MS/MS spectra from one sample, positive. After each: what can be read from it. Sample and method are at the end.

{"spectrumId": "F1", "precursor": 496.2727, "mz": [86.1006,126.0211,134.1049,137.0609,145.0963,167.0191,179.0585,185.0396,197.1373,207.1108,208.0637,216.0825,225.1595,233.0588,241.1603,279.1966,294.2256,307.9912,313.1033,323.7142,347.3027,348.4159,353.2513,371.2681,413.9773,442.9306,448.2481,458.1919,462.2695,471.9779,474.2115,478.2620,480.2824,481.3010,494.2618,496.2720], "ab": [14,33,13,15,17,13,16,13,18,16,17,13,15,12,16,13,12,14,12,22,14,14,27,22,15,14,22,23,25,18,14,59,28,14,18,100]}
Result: Best ion formula, uncertain: C26H42NO6S+. It comes off at 5.2 min.

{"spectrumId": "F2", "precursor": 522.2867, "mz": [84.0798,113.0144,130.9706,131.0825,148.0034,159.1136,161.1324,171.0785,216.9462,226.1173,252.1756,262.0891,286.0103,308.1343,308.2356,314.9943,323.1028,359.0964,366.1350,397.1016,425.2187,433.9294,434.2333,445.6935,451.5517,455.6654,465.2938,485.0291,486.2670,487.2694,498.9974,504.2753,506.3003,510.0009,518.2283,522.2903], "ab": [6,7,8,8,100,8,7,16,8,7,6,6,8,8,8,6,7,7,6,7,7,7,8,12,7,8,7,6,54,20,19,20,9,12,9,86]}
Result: Neutral losses: H2O to 504.2753, 2 H2O to 486.2670. Low-mass fragments fit 161.1324 C12H17+, 84.0798 C5H10N+. Candidate ion formulas, none certain: C22H45NNaO11+ (score 0.40, explains 60%). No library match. It comes off at 5.7 min.

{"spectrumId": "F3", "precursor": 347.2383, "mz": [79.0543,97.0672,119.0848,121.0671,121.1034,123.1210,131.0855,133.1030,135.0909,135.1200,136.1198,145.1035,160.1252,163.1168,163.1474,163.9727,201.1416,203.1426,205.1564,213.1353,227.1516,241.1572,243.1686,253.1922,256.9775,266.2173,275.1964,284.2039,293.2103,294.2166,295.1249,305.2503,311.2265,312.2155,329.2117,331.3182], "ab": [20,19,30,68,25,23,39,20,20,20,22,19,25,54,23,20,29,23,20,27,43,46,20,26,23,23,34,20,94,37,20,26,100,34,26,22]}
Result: Low-mass fragments fit 163.1474 C12H19+, 135.0909 C8H11N2+, 131.0855 C10H11+, 119.0848 C9H11+, 79.0543 C6H7+. No formula scored well. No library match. It comes off at 6.0 min.

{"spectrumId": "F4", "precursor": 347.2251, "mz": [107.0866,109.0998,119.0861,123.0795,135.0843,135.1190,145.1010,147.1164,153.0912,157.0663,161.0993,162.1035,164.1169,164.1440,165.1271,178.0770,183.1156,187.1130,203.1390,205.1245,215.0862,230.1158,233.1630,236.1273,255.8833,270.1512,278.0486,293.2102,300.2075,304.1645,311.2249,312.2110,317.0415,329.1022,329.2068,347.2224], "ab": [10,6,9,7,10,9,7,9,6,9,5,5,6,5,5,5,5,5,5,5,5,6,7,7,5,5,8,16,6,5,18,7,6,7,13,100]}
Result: Low-mass fragments fit 164.1440 C11H18N+, 147.1164 C11H15+, 145.1010 C11H13+, 119.0861 C9H11+. No formula scored well. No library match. It comes off at 6.0 min.

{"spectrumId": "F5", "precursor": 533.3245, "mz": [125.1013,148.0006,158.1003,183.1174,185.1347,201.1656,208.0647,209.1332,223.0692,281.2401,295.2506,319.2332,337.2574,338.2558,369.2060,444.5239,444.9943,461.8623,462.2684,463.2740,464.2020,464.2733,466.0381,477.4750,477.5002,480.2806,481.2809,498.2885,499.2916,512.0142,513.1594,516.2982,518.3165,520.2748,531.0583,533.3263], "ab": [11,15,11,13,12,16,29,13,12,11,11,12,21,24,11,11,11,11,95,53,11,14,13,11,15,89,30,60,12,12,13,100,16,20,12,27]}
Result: [M+NH4]+ of C26H45NO7S; probably Taurocholic acid, CC(CCC(=O)NCCS(=O)(=O)O)C1CCC2C3C(O)CC4CC(O)CCC4(C)C3CC(O)C12C or a near isomer. Likely class: Steroids and steroid derivatives. It comes off at 6.0 min.
Annotated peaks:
- 158.1003 = C8H16NS+
- 183.1174 = C14H15+
- 185.1347 = C11H21S+
- 201.1656 = C12H25S+
- 208.0647 = C10H12N2OS+•
- 209.1332 = C16H17+
- 223.0692 = C10H11N2O4+
- 337.2574 = C17H37O6+
- 338.2558 = C19H34N2O3+•
- 462.2684 = C26H40NO4S+
- 481.2809 = C26H43NO5S+•
- 498.2885 = C26H44NO6S+
- 516.2982 = C26H46NO7S+
- 533.3263 = C26H49N2O7S+ (precursor)
Ranked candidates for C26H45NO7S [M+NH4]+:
- Taurocholic acid, CC(CCC(=O)NCCS(=O)(=O)O)C1CCC2C3C(O)CC4CC(O)CCC4(C)C3CC(O)C12C (20%)
- CC(CCC(=O)NCCS(=O)(=O)O)C1C(O)CC2C3C(O)CC4CC(O)CCC4(C)C3CCC21C (5%)
- CC(CCC(=O)O)C1CCC2C3C(O)CC4CC(O)CC(S(=O)(=O)CCN)C4(C)C3CC(O)C12C (4%)
- CC(CCC(=O)NCCS(=O)(=O)O)C1CCC2C3CC(O)C4CC(O)CCC4(C)C3CC(O)C12C (3%)
- none of these (68%)

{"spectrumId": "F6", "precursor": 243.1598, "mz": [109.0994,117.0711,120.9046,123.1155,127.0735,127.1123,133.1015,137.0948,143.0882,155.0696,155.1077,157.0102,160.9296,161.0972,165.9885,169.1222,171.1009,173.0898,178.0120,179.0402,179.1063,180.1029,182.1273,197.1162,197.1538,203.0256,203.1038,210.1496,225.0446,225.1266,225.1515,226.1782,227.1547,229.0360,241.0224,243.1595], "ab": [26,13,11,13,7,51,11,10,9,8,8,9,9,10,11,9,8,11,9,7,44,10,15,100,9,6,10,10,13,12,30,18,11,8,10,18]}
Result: Best ion formula, uncertain: C13H23O4+. It comes off at 6.1 min.
Annotated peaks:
- 123.1155 = C9H15+
- 127.1123 = C8H15O+
- 133.1015 = C10H13+
- 137.0948 = C9H13O+
- 155.0696 = C8H11O3+
- 169.1222 = C10H17O2+
- 171.1009 = C9H15O3+
- 179.1063 = C11H15O2+
- 197.1162 = C11H17O3+
- 197.1538 = C12H21O2+
- 243.1595 = C13H23O4+ (precursor)

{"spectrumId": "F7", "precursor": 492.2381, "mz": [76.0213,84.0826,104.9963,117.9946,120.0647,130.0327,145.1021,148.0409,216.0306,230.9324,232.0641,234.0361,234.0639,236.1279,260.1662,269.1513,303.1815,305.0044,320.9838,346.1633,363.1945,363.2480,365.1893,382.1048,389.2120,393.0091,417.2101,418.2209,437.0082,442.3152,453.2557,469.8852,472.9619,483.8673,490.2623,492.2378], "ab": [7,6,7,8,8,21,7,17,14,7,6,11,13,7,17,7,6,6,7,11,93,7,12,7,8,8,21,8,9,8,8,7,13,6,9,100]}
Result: Likely formula C21H37N3O8S ([M+H]+, ion C21H38N3O8S+). Likely class: Carboxylic acids and derivatives. A better scan would help confirm this. It comes off at 6.1 min.
Annotated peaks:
- 76.0213 = C2H6NS+
- 117.9946 = C3H4NO2S+
- 120.0647 = C4H10NO3+
- 130.0327 = C5H8NOS+
- 216.0306 = C8H10NO4S+
- 232.0641 = C9H14NO4S+
- 234.0639 = C14H8N3O+
- 236.1279 = C13H18NO3+
- 260.1662 = C13H26NO2S+
- 363.1945 = C16H31N2O5S+
- 363.2480 = C17H35N2O6+
- 492.2378 = C21H38N3O8S+ (precursor)

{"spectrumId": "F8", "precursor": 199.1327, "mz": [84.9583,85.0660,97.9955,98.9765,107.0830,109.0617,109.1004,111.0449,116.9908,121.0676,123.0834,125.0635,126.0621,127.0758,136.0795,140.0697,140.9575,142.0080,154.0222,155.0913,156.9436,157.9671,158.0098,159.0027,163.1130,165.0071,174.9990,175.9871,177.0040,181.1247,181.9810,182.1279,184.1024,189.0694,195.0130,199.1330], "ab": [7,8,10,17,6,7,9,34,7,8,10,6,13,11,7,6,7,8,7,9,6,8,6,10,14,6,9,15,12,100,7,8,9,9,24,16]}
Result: Best ion formula, uncertain: C11H19O3+. It comes off at 6.3 min.

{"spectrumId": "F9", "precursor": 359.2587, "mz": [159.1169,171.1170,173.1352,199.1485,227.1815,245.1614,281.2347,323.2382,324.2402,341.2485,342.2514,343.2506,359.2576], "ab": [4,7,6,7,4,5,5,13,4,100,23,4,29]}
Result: Likely formula C23H34O3 ([M+H]+, ion C23H35O3+). It comes off at 6.4 min.
Annotated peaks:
- 159.1169 = C12H15+
- 171.1170 = C13H15+
- 199.1485 = C15H19+
- 323.2382 = C23H31O+
- 341.2485 = C23H33O2+
- 359.2576 = C23H35O3+ (precursor)

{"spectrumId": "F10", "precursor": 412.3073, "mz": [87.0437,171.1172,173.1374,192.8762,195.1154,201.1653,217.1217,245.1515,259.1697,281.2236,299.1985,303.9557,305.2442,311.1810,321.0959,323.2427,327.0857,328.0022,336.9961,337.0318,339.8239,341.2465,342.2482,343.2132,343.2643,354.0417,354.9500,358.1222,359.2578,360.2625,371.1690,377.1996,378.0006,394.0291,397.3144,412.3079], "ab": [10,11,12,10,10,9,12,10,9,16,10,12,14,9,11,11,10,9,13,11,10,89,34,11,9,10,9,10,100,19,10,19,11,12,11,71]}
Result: Low-mass fragments fit 171.1172 C13H15+, 87.0437 C4H7O2+. No formula scored well. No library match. It comes off at 6.4 min.

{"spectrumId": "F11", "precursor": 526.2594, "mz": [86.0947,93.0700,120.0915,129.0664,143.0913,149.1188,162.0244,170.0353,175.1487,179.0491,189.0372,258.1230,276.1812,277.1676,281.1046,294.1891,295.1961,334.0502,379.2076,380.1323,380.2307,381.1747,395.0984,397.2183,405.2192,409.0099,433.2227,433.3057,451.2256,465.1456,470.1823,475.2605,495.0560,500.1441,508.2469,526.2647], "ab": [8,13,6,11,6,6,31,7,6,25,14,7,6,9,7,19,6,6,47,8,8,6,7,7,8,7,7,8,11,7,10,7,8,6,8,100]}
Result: Neutral losses: H2O to 508.2469, C2H5NO2 to 451.2256, C5H7NO3 to 397.2183. Low-mass fragments fit 143.0913 C5H11N4O+, 93.0700 C7H9+. No formula scored well. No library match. It comes off at 6.4 min.

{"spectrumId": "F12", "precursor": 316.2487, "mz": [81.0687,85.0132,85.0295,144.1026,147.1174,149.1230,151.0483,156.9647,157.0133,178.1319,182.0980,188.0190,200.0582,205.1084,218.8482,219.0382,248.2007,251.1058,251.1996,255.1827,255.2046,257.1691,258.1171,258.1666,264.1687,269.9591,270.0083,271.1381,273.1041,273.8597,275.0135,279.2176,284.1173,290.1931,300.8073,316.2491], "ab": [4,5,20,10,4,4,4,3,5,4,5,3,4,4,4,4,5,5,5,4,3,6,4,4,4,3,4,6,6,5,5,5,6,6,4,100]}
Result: Best ion formula, uncertain: C17H34NO4+. It comes off at 6.4 min.

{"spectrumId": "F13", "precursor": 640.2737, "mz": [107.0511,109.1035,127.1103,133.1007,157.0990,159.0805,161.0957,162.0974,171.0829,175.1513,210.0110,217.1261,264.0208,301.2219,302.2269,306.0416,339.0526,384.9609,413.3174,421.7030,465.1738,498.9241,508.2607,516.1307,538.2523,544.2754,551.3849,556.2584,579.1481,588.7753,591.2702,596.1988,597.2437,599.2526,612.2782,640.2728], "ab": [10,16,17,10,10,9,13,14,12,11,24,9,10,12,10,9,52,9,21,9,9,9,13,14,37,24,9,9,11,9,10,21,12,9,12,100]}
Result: Neutral losses: CO to 612.2782. Low-mass fragments fit 133.1007 C10H13+. No formula scored well. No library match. It comes off at 6.6 min.

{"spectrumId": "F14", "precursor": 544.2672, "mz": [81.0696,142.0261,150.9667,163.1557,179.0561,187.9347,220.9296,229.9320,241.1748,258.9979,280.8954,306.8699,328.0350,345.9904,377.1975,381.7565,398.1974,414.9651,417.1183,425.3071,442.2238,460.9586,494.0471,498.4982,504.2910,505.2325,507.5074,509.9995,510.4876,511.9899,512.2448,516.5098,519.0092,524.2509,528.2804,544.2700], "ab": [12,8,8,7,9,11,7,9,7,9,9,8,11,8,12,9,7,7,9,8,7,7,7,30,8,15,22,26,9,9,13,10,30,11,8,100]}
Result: Low-mass fragments fit 163.1557 C6H19N4O+, 81.0696 C6H9+. No formula scored well. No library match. It comes off at 6.6 min.

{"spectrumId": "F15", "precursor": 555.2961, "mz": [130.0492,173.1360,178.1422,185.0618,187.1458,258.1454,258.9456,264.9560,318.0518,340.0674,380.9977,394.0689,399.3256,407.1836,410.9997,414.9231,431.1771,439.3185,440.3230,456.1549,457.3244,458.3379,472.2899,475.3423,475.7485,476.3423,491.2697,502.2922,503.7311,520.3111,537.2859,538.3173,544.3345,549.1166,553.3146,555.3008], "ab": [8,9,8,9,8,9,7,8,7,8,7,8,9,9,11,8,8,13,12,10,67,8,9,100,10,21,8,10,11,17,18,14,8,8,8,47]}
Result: Likely formula C27H48O8S ([M+Na]+, ion C27H48NaO8S+). It comes off at 6.7 min.

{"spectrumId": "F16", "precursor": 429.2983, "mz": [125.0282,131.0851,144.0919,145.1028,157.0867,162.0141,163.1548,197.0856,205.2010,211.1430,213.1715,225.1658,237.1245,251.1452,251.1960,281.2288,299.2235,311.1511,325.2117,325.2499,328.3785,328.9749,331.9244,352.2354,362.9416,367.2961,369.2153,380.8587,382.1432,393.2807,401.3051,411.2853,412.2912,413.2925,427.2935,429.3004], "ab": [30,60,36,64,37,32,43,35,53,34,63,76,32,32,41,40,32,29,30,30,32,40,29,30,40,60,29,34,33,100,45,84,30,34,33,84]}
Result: Best ion formula, uncertain: C27H41O4+. Some main peaks are unassigned, so the spectrum may be mixed. It comes off at 6.7 min.

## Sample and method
Source: Mus musculus
Instrument: maXis
Sample metadata: health: autism spectrum disorder model
Dataset: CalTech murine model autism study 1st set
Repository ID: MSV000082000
